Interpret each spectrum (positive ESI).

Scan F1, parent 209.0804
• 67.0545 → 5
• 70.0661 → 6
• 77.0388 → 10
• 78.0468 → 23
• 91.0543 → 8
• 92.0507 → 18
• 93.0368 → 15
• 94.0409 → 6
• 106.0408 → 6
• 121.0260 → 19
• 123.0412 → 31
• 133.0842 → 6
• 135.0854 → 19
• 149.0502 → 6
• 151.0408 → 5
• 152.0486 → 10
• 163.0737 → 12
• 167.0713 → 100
Likely formula C11H12O4 ([M+H]+, ion C11H13O4+). RT 9.8 min.

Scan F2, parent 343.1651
• 70.0683 → 3
• 77.0396 → 2 <C6H5+>
• 79.0567 → 2
• 91.0552 → 2 <C7H7+>
• 96.0454 → 32 <C5H6NO+>
• 103.0530 → 7
• 120.0807 → 30 <C8H10N+>
• 128.0498 → 26 <C9H6N+>
• 146.0602 → 31 <C9H8NO+ loss of C10H15NO3>
• 166.0839 → 10
• 192.0654 → 6 <C10H10NO3+ loss of C9H13NO>
• 202.1238 → 2 <C13H16NO+ loss of C6H7NO3>
• 242.0751 → 5
• 252.0901 → 2
• 262.0571 → 2
• 297.1546 → 5
• 325.1777 → 2
• 343.1632 → 100 <C19H23N2O4+ (precursor)>
Likely formula C19H22N2O4 ([M+H]+, ion C19H23N2O4+). Class: Carboxylic acids and derivatives. Confidence 0.79. RT 9.8 min.

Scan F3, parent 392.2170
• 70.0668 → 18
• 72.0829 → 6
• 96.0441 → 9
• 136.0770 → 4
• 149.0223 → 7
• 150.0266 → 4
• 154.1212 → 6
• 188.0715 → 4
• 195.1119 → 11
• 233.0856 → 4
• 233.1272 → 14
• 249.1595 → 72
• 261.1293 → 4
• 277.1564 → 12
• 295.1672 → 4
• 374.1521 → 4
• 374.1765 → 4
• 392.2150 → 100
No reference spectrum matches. Tentative formulas, best first: C20H30N3O5+ 0.09. Small ions: 136.0770 C8H10NO+. RT 9.8 min.

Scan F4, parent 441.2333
• 70.0682 → 31
• 86.0973 → 63 <C5H12N+>
• 112.0767 → 7 <C6H10NO+>
• 116.0717 → 100 <C5H10NO2+>
• 140.0708 → 9 <C7H10NO2+>
• 145.0281 → 8 <C9H5O2+>
• 167.0807 → 12
• 177.0542 → 27 <C10H9O3+>
• 192.1040 → 7
• 195.0739 → 14
• 213.0849 → 7
• 229.1533 → 9
• 280.1555 → 9 <C15H22NO4+ loss of C5H11N3O3>
• 298.1681 → 11 <C18H22N2O2+•>
• 308.1573 → 16
• 395.1618 → 7
• 423.2030 → 6
• 423.2328 → 7
Likely formula C20H32N4O7 ([M+H]+, ion C20H33N4O7+). Confidence 0.85. RT 9.8 min.
Chance of each structure for C20H32N4O7 [M+H]+: 0.05 CCC(C)C(NC(=O)C(NC(=O)C1CCC(=O)N1)C(C)O)C(=O)N1CCCC1C(=O)O (in silico); 0.05 CC(C)CC(NC(=O)C(NC(=O)C1CCC(=O)N1)C(C)O)C(=O)N1CCCC1C(=O)O (in silico); 0.90 other

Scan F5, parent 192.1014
• 50.0222 → 10
• 51.0292 → 14
• 56.9469 → 25
• 72.9386 → 4
• 77.0392 → 34 <C6H5+ loss of C5H9NO2>
• 91.0586 → 18
• 93.0554 → 9
• 93.0724 → 14
• 103.0552 → 88 <C8H7+ loss of C3H7NO2>
• 105.0694 → 20 <C8H9+ loss of C3H5NO2>
• 117.0564 → 31
• 120.0810 → 100 <C8H10N+ loss of C3H4O2>
• 134.0580 → 50
• 146.0639 → 12
• 147.0651 → 12
Tentative composition C11H14NO2+. This spectrum alone may not be enough to confirm it. Confidence 0.75. RT 9.8 min.

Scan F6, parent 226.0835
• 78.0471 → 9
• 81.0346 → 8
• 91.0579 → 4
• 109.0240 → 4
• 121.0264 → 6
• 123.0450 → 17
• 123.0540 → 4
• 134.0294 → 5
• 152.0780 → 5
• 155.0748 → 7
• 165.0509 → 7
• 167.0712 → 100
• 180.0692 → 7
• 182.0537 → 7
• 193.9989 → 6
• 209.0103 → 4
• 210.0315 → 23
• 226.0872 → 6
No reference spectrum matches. Tentative formulas, best first: C7H17NO5P+ 0.21. Small ions: 123.0450 C7H7O2+, 81.0346 C5H5O+. RT 9.8 min.

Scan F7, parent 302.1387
• 87.0454 → 7 <C4H7O2+>
• 152.0612 → 6
• 183.0657 → 7 <C9H11O4+ loss of C8H9N>
• 196.0732 → 6
• 198.0909 → 100 <C13H12NO+ loss of C4H8O3>
• 211.0781 → 4
• 284.1295 → 65 <C17H18NO3+ loss of H2O>
• 302.1385 → 19 <C17H20NO4+ (precursor)>
Tentative composition C17H20NO4+. Confidence 0.61. RT 9.8 min.

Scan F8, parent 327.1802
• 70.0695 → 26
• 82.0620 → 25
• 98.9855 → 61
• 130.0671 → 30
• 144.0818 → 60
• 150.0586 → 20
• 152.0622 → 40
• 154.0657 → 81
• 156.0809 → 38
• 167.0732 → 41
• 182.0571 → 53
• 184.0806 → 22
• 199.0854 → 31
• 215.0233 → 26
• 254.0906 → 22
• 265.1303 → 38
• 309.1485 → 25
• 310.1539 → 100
Tentative composition C18H23N4O2+. RT 9.8 min.

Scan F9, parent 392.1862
• 55.0567 → 4
• 70.0668 → 19
• 72.0839 → 8
• 96.0444 → 18 <C5H6NO+>
• 116.0723 → 6
• 136.0771 → 5 <C8H10NO+>
• 149.0254 → 12
• 154.1232 → 9 <C9H16NO+>
• 188.0771 → 6
• 195.1143 → 15 <C10H15N2O2+ loss of C6H15NO4S>
• 197.1224 → 5
• 241.1223 → 4
• 243.1329 → 5 <C11H19N2O4+ loss of C5H11NO2S>
• 249.1583 → 100
• 261.0853 → 3
• 261.1255 → 4 <C14H17N2O3+ loss of C2H13NO3S>
• 277.1566 → 15 <C15H21N2O3+ loss of CH9NO3S>
• 297.1832 → 5
Likely formula C16H29N3O6S ([M+H]+, ion C16H30N3O6S+). A better scan would help confirm this. Confidence 0.81. RT 9.8 min.
Chance of each structure for C16H29N3O6S [M+H]+: 0.07 Met-Glu-Leu, CSCCC(N)C(=O)NC(CCC(=O)O)C(=O)NC(CC(C)C)C(=O)O; 0.05 Met-Glu-Ile, CCC(C)C(NC(=O)C(CCC(=O)O)NC(=O)C(N)CCSC)C(=O)O; 0.88 other

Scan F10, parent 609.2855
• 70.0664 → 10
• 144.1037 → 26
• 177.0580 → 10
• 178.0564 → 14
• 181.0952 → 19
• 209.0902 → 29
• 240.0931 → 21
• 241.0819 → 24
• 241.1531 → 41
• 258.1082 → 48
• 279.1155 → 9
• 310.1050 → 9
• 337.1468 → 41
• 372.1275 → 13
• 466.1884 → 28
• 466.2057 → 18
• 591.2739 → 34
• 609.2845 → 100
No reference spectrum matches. No confident formula. Small ions: 70.0664 C4H8N+. RT 9.8 min.

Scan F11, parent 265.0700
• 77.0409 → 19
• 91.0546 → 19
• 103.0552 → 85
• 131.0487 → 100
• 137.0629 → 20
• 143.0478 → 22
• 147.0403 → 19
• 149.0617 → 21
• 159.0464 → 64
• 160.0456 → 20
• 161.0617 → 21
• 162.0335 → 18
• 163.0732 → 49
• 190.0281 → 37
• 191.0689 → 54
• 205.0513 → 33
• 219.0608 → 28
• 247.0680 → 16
Composition C13H13O6+; not identified further. A better scan would help confirm this. RT 9.8 min.

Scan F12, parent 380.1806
• 72.0816 → 14 <C4H10N+>
• 74.0640 → 6
• 120.0801 → 34 <C8H10N+>
• 141.0990 → 11
• 154.0449 → 6
• 166.0852 → 15 <C7H13NNaO2+>
• 170.0808 → 8 <C8H12NO3+>
• 187.1087 → 32
• 215.1110 → 6
• 219.1465 → 16 <C11H20N2NaO+ loss of C5H7NO5>
• 237.1285 → 10
• 249.0875 → 11
• 249.1250 → 11 <C13H17N2O3+ loss of C3H10NNaO3>
• 267.1007 → 6
• 277.2065 → 7
• 283.1271 → 22 <C11H20N2NaO5+ loss of C5H7NO>
• 362.1741 → 34
• 380.1830 → 100 <C16H27N3NaO6+ (precursor)>
Likely formula C16H27N3O6 ([M+Na]+, ion C16H27N3NaO6+). Another ion of the same compound would help confirm this. Confidence 0.84. RT 9.8 min.

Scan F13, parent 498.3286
• 70.0654 → 9 <C4H8N+>
• 72.0837 → 20
• 86.0982 → 20
• 116.0701 → 19 <C5H10NO2+>
• 121.0303 → 9
• 143.1104 → 7
• 185.1644 → 83 <C10H21N2O+>
• 187.1105 → 30 <C11H13N3+•>
• 192.1020 → 8 <C11H14NO2+>
• 209.1010 → 7
• 213.1618 → 100
• 239.1694 → 7
• 267.2077 → 7 <C15H27N2O2+>
• 286.1827 → 18
• 312.2275 → 87 <C16H30N3O3+ loss of C8H14N2O3>
• 355.2711 → 23 <C18H35N4O3+ loss of C6H9NO3>
• 365.1933 → 9
• 383.2698 → 57
Likely formula C24H43N5O6 ([M+H]+, ion C24H44N5O6+). Class: Polypeptides. Confidence 0.96. RT 9.8 min.

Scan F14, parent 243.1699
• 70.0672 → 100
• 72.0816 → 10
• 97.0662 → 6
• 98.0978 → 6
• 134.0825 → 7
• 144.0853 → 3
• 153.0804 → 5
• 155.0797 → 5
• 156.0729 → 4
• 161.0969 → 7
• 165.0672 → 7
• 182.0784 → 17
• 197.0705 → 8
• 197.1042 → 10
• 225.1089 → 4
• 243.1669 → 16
Tentative composition C12H23N2O3+. Some main peaks are unassigned, so the spectrum may be mixed. RT 9.8 min.

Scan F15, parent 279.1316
• 57.0725 → 3
• 65.0413 → 4
• 93.0350 → 4
• 121.0285 → 14 <C7H5O2+ loss of C7H14N2O2>
• 149.0239 → 100 <C8H5O3+ loss of C6H14N2O>
• 201.0464 → 15
Tentative composition C14H19N2O4+. Another ion of the same compound would help confirm this. Confidence 0.54. RT 9.8 min.

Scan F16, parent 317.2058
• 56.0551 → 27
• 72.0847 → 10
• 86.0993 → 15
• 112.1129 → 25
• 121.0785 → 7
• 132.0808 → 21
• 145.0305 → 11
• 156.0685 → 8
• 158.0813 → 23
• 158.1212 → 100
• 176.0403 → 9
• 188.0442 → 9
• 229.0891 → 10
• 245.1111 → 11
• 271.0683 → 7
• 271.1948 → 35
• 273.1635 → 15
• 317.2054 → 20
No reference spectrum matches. No confident formula. Small ions: 132.0808 C9H10N+, 112.1129 C7H14N+. RT 9.8 min.

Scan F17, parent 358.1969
• 70.0661 → 49 <C4H8N+>
• 86.0977 → 100 <C5H12N+>
• 112.0435 → 16
• 116.0718 → 93 <C5H10NO2+>
• 168.0789 → 17 <C9H12O3+•>
• 181.0994 → 20
• 209.0858 → 24
• 210.1032 → 19 <C13H12N3+ loss of C3H16O6>
• 228.0919 → 25
• 229.1558 → 28 <C11H21N2O3+ loss of C5H7NO3>
• 241.1578 → 29 <C15H19N3+•>
• 269.1036 → 53 <C13H17O6+ loss of C3H11N3>
• 282.1297 → 12
• 284.1284 → 53
• 285.1435 → 17 <C13H21N2O5+ loss of C3H7NO>
• 340.0960 → 24
• 340.1638 → 37 <C16H24N2O6+•>
• 341.0766 → 27
Likely formula C16H27N3O6 ([M+H]+, ion C16H28N3O6+). Confidence 0.94. RT 9.8 min.
Chance of each structure for C16H27N3O6 [M+H]+: 0.06 Glu-Ile-Pro, CCC(C)C(NC(=O)C(N)CCC(=O)O)C(=O)N1CCCC1C(=O)O; 0.05 Glu-Leu-Pro, CC(C)CC(NC(=O)C(N)CCC(=O)O)C(=O)N1CCCC1C(=O)O; 0.89 other

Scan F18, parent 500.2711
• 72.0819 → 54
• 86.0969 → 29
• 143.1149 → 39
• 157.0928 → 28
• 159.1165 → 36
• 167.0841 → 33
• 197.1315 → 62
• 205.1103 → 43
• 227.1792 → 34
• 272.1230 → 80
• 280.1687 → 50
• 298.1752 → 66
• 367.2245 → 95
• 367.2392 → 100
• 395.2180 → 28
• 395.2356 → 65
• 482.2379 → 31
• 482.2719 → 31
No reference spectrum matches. No confident formula. Small ions: 86.0969 C5H12N+, 72.0819 C4H10N+. RT 9.8 min.

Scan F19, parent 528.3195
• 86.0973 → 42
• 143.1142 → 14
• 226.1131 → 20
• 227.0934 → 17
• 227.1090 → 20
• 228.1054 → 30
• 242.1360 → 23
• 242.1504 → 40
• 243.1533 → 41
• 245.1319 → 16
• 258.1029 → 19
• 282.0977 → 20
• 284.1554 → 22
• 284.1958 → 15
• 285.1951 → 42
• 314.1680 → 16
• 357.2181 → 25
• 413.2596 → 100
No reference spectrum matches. No confident formula. Small ions: 86.0973 C5H12N+. RT 9.8 min.

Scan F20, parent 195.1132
• 51.0287 → 6
• 63.0256 → 23
• 65.0434 → 4
• 72.0816 → 4
• 77.0407 → 22
• 78.0481 → 26
• 79.0567 → 4
• 89.0393 → 100 <C7H5+ loss of C3H10N2O2>
• 91.0562 → 12
• 106.0405 → 12 <C7H6O+•>
• 108.0680 → 5
• 117.0344 → 52 <C8H5O+ loss of C2H10N2O>
• 122.0934 → 4
• 134.0363 → 32 <C8H6O2+•>
• 145.0291 → 78
• 149.0602 → 38 <C9H9O2+ loss of CH6N2>
• 152.0936 → 8
• 177.0559 → 48
Tentative composition C10H15N2O2+. May be an in-source fragment. Confidence 0.72. RT 9.9 min.

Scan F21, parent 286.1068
• 77.0396 → 22 <C6H5+>
• 79.0564 → 26
• 103.0550 → 100 <C8H7+ loss of C8H9NO4>
• 107.0509 → 26
• 120.0455 → 8 <C7H6NO+ loss of C9H10O3>
• 131.0486 → 36 <C9H7O+ loss of C7H9NO3>
• 138.0553 → 50 <C7H8NO2+ loss of C9H8O2>
• 149.0584 → 10
• 156.0798 → 7
• 162.0943 → 6
• 169.0902 → 10
• 186.0927 → 23 <C12H12NO+ loss of C4H4O3>
• 194.1551 → 5
• 196.1087 → 5
• 204.0292 → 5 <C10H6NO4+ loss of C6H10>
• 242.1243 → 9
• 268.1385 → 14
• 286.1103 → 8 <C16H16NO4+ (precursor)>
Tentative composition C16H16NO4+. Confidence 0.69. RT 9.9 min.

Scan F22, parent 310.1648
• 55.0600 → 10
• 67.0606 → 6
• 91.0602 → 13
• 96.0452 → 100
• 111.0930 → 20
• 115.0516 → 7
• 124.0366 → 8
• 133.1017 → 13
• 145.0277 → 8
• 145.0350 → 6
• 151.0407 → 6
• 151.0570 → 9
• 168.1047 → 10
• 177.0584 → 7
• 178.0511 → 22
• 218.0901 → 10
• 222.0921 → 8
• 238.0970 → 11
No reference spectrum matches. No confident formula. Small ions: 133.1017 C10H13+, 111.0930 C6H11N2+, 96.0452 C5H6NO+. RT 9.9 min.

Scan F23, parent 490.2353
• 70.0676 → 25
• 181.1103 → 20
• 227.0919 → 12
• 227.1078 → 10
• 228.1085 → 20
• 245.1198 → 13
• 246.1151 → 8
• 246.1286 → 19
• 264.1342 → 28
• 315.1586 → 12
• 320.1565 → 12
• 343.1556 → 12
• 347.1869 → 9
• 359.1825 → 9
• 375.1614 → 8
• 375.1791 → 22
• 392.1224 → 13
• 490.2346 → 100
Likely formula C24H32N4O7 ([M+H]+, ion C24H33N4O7+). What was isolated is the M+1 isotope of that ion. Confidence 0.77. RT 9.9 min.

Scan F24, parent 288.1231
• 141.0710 → 5 <C11H9+ loss of C5H9NO4>
• 152.0669 → 4
• 167.0774 → 6
• 170.0873 → 4
• 180.0825 → 4
• 196.0716 → 11
• 197.0820 → 4 <C10H13O4+ loss of C6H5N>
• 198.0888 → 54 <C10H14O4+•>
• 224.1082 → 13 <C15H14NO+ loss of CH2O2 + H2O>
• 225.1204 → 4
• 252.1069 → 4
• 270.1117 → 100 <C16H16NO3+ loss of H2O>
• 270.1429 → 3
• 288.1225 → 16 <C16H18NO4+ (precursor)>
Likely formula C16H17NO4 ([M+H]+, ion C16H18NO4+). Confidence 0.84. RT 9.9 min.

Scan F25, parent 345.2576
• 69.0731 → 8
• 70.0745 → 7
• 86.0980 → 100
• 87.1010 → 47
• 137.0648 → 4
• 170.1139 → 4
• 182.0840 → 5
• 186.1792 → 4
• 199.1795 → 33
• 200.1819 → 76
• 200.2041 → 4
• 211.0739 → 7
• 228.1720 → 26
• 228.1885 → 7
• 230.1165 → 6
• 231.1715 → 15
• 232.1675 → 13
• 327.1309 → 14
Composition C17H34N3O4+; not identified further. What was isolated is the M+1 isotope of that ion. RT 9.9 min.

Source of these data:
Source given for the study: vinegar
Instrument: Agilent 5977B,  TripleTOF5600
Material: commercial vinegar
Study: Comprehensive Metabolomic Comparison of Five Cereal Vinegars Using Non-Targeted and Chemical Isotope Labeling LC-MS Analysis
Keywords: GC-MS, LC-MS
Accession: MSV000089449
